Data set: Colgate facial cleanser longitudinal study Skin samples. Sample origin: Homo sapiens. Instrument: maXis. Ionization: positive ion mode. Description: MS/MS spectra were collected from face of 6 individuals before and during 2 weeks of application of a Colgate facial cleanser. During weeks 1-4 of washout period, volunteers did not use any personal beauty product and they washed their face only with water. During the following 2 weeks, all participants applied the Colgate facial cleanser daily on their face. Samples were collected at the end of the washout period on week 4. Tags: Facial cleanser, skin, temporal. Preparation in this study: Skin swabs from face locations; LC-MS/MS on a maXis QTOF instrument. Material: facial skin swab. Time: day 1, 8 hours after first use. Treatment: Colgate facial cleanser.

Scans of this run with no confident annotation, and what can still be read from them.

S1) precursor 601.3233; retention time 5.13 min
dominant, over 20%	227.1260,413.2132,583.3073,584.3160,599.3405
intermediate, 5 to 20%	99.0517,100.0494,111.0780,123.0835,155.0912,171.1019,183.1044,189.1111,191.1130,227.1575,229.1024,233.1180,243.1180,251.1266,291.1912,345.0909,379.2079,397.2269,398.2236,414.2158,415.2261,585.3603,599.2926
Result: By mass alone: 100.0494 C3H6N3O+. Formula: undetermined. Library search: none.

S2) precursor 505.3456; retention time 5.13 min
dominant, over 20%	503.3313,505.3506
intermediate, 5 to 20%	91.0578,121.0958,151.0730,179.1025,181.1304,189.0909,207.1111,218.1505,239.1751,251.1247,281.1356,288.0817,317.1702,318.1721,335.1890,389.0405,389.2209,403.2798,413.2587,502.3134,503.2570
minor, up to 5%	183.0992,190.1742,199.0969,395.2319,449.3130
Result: Tentative composition C28H50NaO6+. This scan alone may not settle the call.

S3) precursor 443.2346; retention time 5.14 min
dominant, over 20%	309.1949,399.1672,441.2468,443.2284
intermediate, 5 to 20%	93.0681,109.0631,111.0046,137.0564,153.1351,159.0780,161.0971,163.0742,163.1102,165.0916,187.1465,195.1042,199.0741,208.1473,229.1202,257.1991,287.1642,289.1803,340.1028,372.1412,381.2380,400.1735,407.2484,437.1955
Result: Tentative composition C28H31N2O3+. This scan alone may not settle the call.
